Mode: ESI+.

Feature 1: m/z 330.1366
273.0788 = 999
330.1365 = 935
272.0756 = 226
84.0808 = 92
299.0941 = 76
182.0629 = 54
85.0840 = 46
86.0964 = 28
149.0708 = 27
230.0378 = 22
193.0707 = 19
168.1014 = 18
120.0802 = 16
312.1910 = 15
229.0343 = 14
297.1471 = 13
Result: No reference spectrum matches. Tentative formulas, best first: C15H24NO5S+ 0.10. Low-mass fragments fit 84.0808 C5H10N+. Eluted at 2.6 min.

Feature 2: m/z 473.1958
237.1020 = 999 (C15H13N2O+)
194.0962 = 401 (C14H12N+)
455.2444 = 166
307.1539 = 41 (C18H19N4O+)
110.9189 = 33
Result: Tentative composition C30H25N4O2+. Eluted at 3.2 min.

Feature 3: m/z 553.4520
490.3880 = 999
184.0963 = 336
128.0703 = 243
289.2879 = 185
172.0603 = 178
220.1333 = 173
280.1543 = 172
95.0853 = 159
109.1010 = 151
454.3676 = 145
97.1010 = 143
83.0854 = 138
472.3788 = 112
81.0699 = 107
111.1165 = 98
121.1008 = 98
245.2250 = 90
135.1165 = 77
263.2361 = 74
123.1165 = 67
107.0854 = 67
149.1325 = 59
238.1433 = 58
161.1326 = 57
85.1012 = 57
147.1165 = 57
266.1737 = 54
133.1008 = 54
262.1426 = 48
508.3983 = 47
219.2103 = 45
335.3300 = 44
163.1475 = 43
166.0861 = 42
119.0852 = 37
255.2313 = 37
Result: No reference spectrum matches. No confident formula. Low-mass fragments fit 161.1326 C12H17+, 149.1325 C11H17+, 147.1165 C11H15+, 135.1165 C10H15+, 133.1008 C10H13+, 128.0703 C6H10NO2+, 123.1165 C9H15+, 121.1008 C9H13+, 111.1165 C8H15+, 109.1010 C8H13+, 107.0854 C8H11+, 97.1010 C7H13+, 95.0853 C7H11+, 85.1012 C6H13+, 83.0854 C6H11+, 81.0699 C6H9+. Eluted at 7.6 min.

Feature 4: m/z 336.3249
95.0854 = 999 (C7H11+)
319.2989 = 934 (C22H39O+ (NH3 lost))
81.0699 = 867 (C6H9+)
301.2882 = 669 (C22H37+ (H2O + NH3 lost))
109.1010 = 638 (C8H13+)
83.0855 = 539 (C6H11+)
97.1010 = 517 (C7H13+)
336.3262 = 381 (precursor)
121.1010 = 314 (C9H13+)
123.1167 = 296 (C9H15+)
135.1169 = 279 (C10H15+)
147.1165 = 248 (C11H15+)
133.1009 = 243 (C10H13+)
161.1323 = 236 (C12H17+)
93.0698 = 228 (C7H9+)
111.1167 = 210 (C8H15+)
119.0850 = 187 (C9H11+)
107.0853 = 182 (C8H11+)
149.1324 = 177 (C11H17+)
111.0804 = 164 (C7H11O+)
175.1476 = 164 (C13H19+)
137.1324 = 153 (C10H17+)
100.0755 = 145 (C5H10NO+)
114.0912 = 137 (C6H12NO+)
105.0695 = 135 (C8H9+)
86.0600 = 117 (C4H8NO+)
97.0646 = 101 (C6H9O+)
128.1068 = 96 (C7H14NO+)
189.1639 = 91
219.2110 = 89 (C16H27+)
91.0540 = 88 (C7H7+)
85.1011 = 87 (C6H13+)
163.1476 = 86 (C12H19+)
165.1635 = 83 (C12H21+)
80.9480 = 80
79.0541 = 76 (C6H7+)
Result: Tentatively the lipid FA 22:2 amide (C22H41NO, [M+H]+). Eluted at 5.9 min.

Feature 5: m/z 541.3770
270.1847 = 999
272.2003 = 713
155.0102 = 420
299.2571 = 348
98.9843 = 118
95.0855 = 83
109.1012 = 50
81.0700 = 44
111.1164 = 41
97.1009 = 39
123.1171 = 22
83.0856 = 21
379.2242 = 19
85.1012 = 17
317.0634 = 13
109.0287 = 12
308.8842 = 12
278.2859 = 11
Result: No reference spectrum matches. No confident formula. Low-mass fragments fit 109.1012 C8H13+, 95.0855 C7H11+. Eluted at 4.6 min.

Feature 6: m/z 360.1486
360.1488 = 999 (precursor)
105.0696 = 341 (C8H9+)
122.0962 = 227
163.0747 = 53
Result: Tentative composition C25H18N3+. This scan alone may not settle the call. Eluted at 7.1 min.
Ranked candidates for C25H17N3 [M+H]+: Turbomycin A, C1=Nc2ccccc2C1=C(c1c[nH]c2ccccc12)c1c[nH]c2ccccc12, p=11%; not listed, p=89%

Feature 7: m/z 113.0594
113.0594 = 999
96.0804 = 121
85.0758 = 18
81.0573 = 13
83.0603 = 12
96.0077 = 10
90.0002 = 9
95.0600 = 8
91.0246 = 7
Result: Ion C6H9O2+, likely [M+H]+ of C6H8O2; structure open. Eluted at 2.3 min.

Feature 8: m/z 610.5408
262.2524 = 999 (C18H32N+)
263.2363 = 336 (C18H31O+)
279.2313 = 263 (C18H31O2+)
245.2258 = 233 (C18H29+)
95.0855 = 226 (C7H11+)
81.0698 = 217 (C6H9+)
97.1009 = 202 (C7H13+)
109.1011 = 171 (C8H13+)
83.0855 = 164 (C6H11+)
123.1166 = 122 (C9H15+)
111.1165 = 100 (C8H15+)
310.3098 = 96 (C20H40NO+)
121.1009 = 89 (C9H13+)
282.2783 = 88 (C18H36NO+)
133.1008 = 84 (C10H13+)
280.2632 = 84 (C18H34NO+)
149.1320 = 79 (C11H17+)
165.1272 = 77 (C11H17O+)
161.1322 = 67 (C12H17+)
135.1163 = 67 (C10H15+)
179.1425 = 62 (C12H19O+)
592.5084 = 61
163.1482 = 39
175.1478 = 38
107.0851 = 35
147.1167 = 34
181.1592 = 32
193.1584 = 32
281.2467 = 31
82.0651 = 30
250.2519 = 29
151.1112 = 29
261.2200 = 26
125.1325 = 25
115.0747 = 25
119.0850 = 24
Result: Tentative composition C37H72NO5+. This scan alone may not settle the call. Eluted at 7.7 min.

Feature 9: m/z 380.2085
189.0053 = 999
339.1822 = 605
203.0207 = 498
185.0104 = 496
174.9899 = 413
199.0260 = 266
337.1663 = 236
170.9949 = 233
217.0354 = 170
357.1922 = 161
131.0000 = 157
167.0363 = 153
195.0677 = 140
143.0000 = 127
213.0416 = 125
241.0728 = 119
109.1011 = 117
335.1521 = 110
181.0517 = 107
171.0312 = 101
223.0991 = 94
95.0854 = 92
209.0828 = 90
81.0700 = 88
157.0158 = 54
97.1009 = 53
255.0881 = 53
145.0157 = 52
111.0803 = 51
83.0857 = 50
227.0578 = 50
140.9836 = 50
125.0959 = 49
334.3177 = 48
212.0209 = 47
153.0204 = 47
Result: Reads as metal adduct ion. Eluted at 6.8 min.

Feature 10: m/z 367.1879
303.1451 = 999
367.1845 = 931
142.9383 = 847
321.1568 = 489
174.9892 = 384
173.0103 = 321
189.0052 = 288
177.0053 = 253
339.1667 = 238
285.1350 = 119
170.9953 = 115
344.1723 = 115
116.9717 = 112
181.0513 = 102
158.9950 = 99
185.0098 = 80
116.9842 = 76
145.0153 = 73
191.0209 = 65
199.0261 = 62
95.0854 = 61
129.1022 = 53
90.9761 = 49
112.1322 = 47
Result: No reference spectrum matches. No confident formula. Low-mass fragments fit 129.1022 C6H13N2O+, 95.0854 C7H11+. Eluted at 6.1 min.

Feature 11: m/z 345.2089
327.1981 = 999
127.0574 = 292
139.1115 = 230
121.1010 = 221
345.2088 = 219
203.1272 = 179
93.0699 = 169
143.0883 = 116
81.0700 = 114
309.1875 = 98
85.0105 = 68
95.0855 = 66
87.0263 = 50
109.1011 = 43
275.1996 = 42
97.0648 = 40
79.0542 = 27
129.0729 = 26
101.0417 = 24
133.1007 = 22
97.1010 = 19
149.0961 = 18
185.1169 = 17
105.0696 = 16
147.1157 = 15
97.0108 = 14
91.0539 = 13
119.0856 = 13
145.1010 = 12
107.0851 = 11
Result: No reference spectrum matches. Tentative formulas, best first: C18H33O4S+ 0.63. Top candidate: [M+H]+ of C18H32O4S. Under C18H33O4S+: fragment formulas: 327.1981 C18H31O3S+, 309.1875 C18H29O2S+, 275.1996 C18H27O2+, 203.1272 C10H19O4+, 143.0883 C8H15S+, 139.1115 C9H15O+, 127.0574 C7H11S+, 121.1010 C9H13+, 109.1011 C8H13+, 95.0855 C7H11+, 93.0699 C7H9+, 87.0263 C4H7S+, 85.0105 C4H5S+, 81.0700 C6H9+. Neutral losses: H2O to 327.1981. Eluted at 3.8 min.

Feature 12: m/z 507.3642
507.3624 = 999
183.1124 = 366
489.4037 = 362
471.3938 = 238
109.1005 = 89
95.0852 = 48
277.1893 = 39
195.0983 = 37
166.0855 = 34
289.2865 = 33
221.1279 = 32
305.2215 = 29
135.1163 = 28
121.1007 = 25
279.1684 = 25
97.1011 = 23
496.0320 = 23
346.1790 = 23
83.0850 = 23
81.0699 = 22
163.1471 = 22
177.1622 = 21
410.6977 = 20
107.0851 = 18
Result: The ion is C28H52NaO6+. Another ion of the same compound would help confirm this. Eluted at 7.2 min.

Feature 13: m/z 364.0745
364.0746 = 999 (precursor)
320.0844 = 174 (C18H14N3OS+ (CO2 lost))
261.0475 = 161 (C16H9N2S+)
205.0761 = 88 (C14H9N2+)
318.0690 = 56 (C18H12N3OS+ (CH2O2 lost))
113.0596 = 56
223.0444 = 52 (C14H9NS+•)
307.0537 = 37 (C17H11N2O2S+ (C2H3NO lost))
212.0528 = 30 (C13H10NS+)
263.0630 = 7 (C16H11N2S+)
319.0748 = 6
361.9431 = 5
Result: Ion C19H14N3O3S+, likely [M+H]+ of C19H13N3O3S; structure open. Class: Carboxylic acids and derivatives. Eluted at 2.9 min.

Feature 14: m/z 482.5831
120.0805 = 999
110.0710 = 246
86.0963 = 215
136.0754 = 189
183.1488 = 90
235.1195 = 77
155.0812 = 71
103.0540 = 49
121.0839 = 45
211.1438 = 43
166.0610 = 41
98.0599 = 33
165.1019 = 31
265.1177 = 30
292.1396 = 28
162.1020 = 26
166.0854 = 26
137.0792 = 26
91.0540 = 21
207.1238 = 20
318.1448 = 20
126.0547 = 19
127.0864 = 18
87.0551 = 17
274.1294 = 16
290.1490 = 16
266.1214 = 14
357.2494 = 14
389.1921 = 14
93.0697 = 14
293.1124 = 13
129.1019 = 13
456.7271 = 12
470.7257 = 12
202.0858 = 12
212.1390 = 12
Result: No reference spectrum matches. No confident formula. Low-mass fragments fit 155.0812 C7H11N2O2+, 136.0754 C8H10NO+, 120.0805 C8H10N+, 110.0710 C5H8N3+, 86.0963 C5H12N+. Eluted at 2.3 min.

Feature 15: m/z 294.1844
276.1742 = 999 (C20H22N+ (H2O lost))
294.1840 = 438 (precursor)
231.1165 = 371 (C18H15+ (C2H9NO lost))
216.0926 = 222 (C17H12+•)
191.0854 = 179 (C15H11+)
193.1005 = 134 (C15H13+)
84.0808 = 104 (C5H10N+)
202.1070 = 89
205.1013 = 51 (C16H13+ (C4H11NO lost))
123.1167 = 49 (C9H15+)
276.1460 = 44
276.2043 = 36
216.1246 = 31
115.0539 = 30
145.0488 = 26
81.0699 = 26
140.1432 = 24
215.0854 = 21
111.1240 = 19
Result: Likely E-10-Hydroxyamitriptyline, CN(C)CCC=C1c2ccccc2CC(O)c2ccccc21 (C20H23NO, [M+H]+). Class: Dibenzocycloheptenes. Eluted at 2.8 min.
Ranked candidates for C20H23NO [M+H]+: E-10-Hydroxyamitriptyline, CN(C)CCC=C1c2ccccc2CC(O)c2ccccc21, p=73%; CN(C)CCCC1(O)C=c2ccccc2=Cc2ccccc21, p=4%; CN(C)CCCC1(O)c2ccccc2C=Cc2ccccc21, p=4%; not listed, p=19%

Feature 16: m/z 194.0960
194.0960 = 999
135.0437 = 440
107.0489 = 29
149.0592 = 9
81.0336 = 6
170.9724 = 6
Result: The ion is C14H12N+. This scan alone may not settle the call. Eluted at 2.6 min.

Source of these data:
Organism: Homo sapiens
MS platform: Q Exactive
Clinical group: no disease reported
Method: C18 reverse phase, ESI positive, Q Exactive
Material: tooth powder
Extract: methanol-water (1:1)
Study: phase2 1000 teeth
Keywords: Teeth, Stains
